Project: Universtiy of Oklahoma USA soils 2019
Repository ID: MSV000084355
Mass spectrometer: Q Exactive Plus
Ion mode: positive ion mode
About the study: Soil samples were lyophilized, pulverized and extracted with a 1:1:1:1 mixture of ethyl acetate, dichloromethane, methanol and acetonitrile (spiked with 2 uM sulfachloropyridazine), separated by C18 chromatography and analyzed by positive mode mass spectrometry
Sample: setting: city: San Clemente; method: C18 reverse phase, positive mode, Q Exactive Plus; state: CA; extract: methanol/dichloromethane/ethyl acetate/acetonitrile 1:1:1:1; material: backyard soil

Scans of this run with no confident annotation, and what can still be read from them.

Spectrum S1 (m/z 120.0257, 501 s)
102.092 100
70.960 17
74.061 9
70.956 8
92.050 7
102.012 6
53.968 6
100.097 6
No formula scored well. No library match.

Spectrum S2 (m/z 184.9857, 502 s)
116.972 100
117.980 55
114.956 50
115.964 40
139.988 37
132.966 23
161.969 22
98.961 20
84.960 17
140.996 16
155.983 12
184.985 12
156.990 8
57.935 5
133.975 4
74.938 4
Reads as inorganic or metal-containing ion. Estimated probability 0.80.

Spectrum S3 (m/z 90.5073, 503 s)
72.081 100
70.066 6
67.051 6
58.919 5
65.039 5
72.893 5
No formula scored well. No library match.

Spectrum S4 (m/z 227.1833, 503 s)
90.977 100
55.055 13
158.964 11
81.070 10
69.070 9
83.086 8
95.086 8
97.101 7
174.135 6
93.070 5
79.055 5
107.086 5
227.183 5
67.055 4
Ion formula C13H24NO2+; adduct and structure open. The selected precursor is its M+1 isotope peak.

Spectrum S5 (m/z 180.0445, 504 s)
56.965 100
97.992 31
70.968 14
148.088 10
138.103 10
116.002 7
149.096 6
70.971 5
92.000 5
Probably not a sample metabolite as such: calcium adduct ion, CaC6H10N3O+. Estimated probability 0.90.

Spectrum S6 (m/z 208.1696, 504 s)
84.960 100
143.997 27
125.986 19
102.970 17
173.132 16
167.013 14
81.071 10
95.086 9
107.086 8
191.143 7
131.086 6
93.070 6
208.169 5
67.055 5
Ion formula probably C13H22NO+. Much of the strong signal is not assigned to this ion.

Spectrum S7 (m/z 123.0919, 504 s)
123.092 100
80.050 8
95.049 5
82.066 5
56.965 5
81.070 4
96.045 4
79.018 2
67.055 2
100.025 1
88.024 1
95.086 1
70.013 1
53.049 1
Ion formula C7H11N2+; adduct and structure open. A better scan would help confirm this.

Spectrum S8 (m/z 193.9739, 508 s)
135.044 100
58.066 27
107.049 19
No formula scored well. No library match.

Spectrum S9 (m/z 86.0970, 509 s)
86.097 100 C5H12N+ (precursor)
69.070 18 C5H9+ (NH3 lost)
58.066 15 C3H8N+ (C2H4 lost)
69.034 12
53.996 3
57.058 2
C5H12N+; most likely C5H11N as [M+H]+. No structure assigned. Estimated probability 0.89.
Candidates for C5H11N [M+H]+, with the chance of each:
  0.40 Piperidine, C1CCNCC1
  0.10 3-methylbutan-1-imine, CC(C)CC=N
  0.04 2-methylbutan-1-imine, CCC(C)C=N
  0.46 something else

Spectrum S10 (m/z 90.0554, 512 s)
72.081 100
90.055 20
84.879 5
Ion formula C3H8NO2+; adduct and structure open. A better scan would help confirm this. Much of the strong signal is not assigned to this ion.

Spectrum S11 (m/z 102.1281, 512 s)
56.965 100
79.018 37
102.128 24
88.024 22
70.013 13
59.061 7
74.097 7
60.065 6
Ion formula probably C6H16N+. A better scan would help confirm this. Much of the strong signal is not assigned to this ion.

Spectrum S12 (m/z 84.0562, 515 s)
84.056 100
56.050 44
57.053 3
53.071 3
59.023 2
C3H6N3+; most likely C3H5N3 as [M+H]+. No structure assigned.

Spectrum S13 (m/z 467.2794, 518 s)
149.096 100 C10H13O+
133.101 81 C10H13+
147.080 68 C10H11O+
91.055 36 C7H7+
137.096 29 C9H13O+
319.190 21 C19H27O4+ (C10H12O lost)
79.055 11 C6H7+
69.070 11 C5H9+
153.091 9 C9H13O2+
95.049 9 C6H7O+
105.070 8 C8H9+
81.070 7 C6H9+
171.101 7 C9H15O3+
67.055 7 C5H7+
85.065 7 C5H9O+
111.080 7 C7H11O+
71.050 6 C4H7O+
57.071 6 C4H9+
81.034 6 C5H5O+
97.065 6 C6H9O+
205.157 5
431.714 5
Ion formula C29H39O5+; adduct and structure open. Estimated probability 0.99.
Candidates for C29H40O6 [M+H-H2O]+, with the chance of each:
  0.30 CCCc1ccc(C2OC(C(O)CO)C3OC(c4ccc(CCC)cc4)OC(CCC)C3O2)cc1
  0.70 something else

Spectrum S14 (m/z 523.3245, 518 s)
523.323 100 C27H48NaO8+ (precursor)
463.303 17 C25H44NaO6+ (C2H4O2 lost)
95.086 2 C7H11+
Ion formula probably C27H48NaO8+. A better scan would help confirm this. Estimated probability 0.69.
Candidates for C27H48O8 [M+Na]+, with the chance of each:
  0.27 2,3-diacetyloxypropyl 12-acetyloxyoctadecanoate, CCCCCCC(CCCCCCCCCCC(=O)OCC(COC(C)=O)OC(C)=O)OC(C)=O
  0.73 something else

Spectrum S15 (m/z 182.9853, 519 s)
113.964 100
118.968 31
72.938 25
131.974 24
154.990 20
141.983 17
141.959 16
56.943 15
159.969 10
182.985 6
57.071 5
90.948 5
Reads as inorganic or metal-containing ion. Estimated probability 0.80.

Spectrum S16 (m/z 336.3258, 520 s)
319.299 100
81.070 94 C6H9+
95.086 81 C7H11+
69.070 78 C5H9+
336.326 69 C22H42NO+ (precursor)
83.086 66 C6H11+
55.055 58 C4H7+
67.055 48 C5H7+
109.102 48 C8H13+
97.102 40 C7H13+
57.071 31 C4H9+
123.117 30 C9H15+
93.070 26 C7H9+
301.289 24 C22H37+ (H2O + NH3 lost)
135.117 22 C10H15+
121.101 21 C9H13+
107.086 17 C8H11+
111.117 16 C8H15+
100.076 11 C5H10NO+
105.070 10 C8H9+
114.091 8 C6H12NO+
137.132 8 C10H17+ (C12H25NO lost)
Ion formula C22H42NO+; adduct and structure open. Estimated probability 0.99.

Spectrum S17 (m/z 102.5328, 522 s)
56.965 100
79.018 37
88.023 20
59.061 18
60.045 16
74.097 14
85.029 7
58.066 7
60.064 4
No formula scored well. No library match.

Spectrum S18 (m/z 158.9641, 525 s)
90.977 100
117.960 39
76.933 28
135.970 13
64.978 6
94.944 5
Reads as inorganic or metal-containing ion. Estimated probability 0.80.

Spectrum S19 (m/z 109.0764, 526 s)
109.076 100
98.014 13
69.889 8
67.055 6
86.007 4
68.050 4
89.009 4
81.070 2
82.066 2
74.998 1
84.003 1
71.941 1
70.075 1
C6H9N2+; most likely C6H8N2 as [M+H]+. No structure assigned.

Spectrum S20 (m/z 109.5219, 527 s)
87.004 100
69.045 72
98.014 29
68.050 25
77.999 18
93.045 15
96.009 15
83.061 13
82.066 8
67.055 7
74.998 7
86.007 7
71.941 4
No formula scored well. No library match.

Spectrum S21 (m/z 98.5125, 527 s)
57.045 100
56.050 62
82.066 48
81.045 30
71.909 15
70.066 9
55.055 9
No formula scored well. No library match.

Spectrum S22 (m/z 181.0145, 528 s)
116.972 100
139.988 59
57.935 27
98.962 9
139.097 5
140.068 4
Reads as inorganic or metal-containing ion. Estimated probability 0.80.
